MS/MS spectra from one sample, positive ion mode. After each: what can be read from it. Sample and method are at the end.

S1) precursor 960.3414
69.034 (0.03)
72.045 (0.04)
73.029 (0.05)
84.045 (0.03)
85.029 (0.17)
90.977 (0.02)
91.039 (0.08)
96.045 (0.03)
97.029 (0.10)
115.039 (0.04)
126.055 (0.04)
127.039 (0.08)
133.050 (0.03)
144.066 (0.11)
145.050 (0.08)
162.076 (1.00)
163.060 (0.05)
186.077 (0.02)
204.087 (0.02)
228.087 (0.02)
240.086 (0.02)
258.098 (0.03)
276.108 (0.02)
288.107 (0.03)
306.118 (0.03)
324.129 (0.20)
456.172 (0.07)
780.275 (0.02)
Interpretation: Fragments with one fitting formula: 145.050 C6H9O4+, 144.066 C6H10NO3+, 127.039 C6H7O3+, 97.029 C5H5O2+, 91.039 C3H7O3+, 85.029 C4H5O2+. RT = 51 s

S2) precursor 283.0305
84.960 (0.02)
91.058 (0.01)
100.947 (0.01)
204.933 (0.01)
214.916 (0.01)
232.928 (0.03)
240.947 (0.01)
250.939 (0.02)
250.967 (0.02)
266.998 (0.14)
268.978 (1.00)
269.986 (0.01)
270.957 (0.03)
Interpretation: Likely inorganic or metal-containing ion. (p = 0.80). RT = 50 s

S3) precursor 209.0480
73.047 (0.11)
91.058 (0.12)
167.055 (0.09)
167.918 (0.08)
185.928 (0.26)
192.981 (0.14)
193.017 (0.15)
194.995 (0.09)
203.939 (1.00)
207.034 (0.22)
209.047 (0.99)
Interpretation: Likely inorganic or metal-containing ion. (p = 0.80). RT = 46 s

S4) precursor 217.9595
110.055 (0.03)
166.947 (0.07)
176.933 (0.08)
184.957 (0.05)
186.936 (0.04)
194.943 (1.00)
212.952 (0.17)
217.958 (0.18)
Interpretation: Likely inorganic or metal-containing ion. (p = 0.80). RT = 46 s

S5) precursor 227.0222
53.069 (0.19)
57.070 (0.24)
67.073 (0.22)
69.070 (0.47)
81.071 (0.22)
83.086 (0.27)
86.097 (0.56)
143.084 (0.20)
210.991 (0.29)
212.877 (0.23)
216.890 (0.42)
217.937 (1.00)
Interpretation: Likely inorganic or metal-containing ion. This scan alone may not settle the call. (p = 0.78). RT = 47 s

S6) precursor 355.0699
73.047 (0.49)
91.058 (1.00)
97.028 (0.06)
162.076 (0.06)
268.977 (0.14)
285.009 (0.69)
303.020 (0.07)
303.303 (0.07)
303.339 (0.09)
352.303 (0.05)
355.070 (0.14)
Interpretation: Likely siloxane background ion. (p = 0.95). RT = 48 s

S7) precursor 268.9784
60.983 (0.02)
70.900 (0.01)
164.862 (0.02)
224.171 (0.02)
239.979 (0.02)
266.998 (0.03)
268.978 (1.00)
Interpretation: Likely inorganic or metal-containing ion. (p = 0.65). RT = 46 s

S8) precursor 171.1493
53.046 (0.02)
55.055 (0.12) C4H7+
57.071 (0.03)
60.909 (0.02)
62.000 (0.02)
69.892 (0.02)
72.045 (0.84) C3H6NO+ loss of C6H13N
72.081 (0.06) C4H10N+ loss of C5H9NO
83.086 (0.26) C6H11+ loss of C3H8N2O
84.081 (0.04)
84.955 (0.02)
84.960 (0.10)
86.031 (0.02)
89.071 (1.00) C3H9N2O+ loss of C6H10
110.072 (0.04)
113.092 (0.02)
116.972 (0.05)
133.035 (0.04)
140.170 (0.02)
171.149 (0.87) precursor
Interpretation: C9H19N2O+; most likely C9H18N2O as [M+H]+. No structure assigned. (p = 0.89). RT = 50 s.
Candidates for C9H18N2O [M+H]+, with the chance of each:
  3-Cyclohexyl-1,1-dimethylurea, CN(C)C(=O)NC1CCCCC1: 0.27
  none of these: 0.73

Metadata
Sample origin: Tolypothrix tenuis SAG 94.79
Acquired on: Q Exactive HF
Preparation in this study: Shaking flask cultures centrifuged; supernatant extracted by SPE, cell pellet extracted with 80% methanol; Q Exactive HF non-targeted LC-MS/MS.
Run details: setting: shaking flask culture; material: culture supernatant; extract: solid phase extraction
Project: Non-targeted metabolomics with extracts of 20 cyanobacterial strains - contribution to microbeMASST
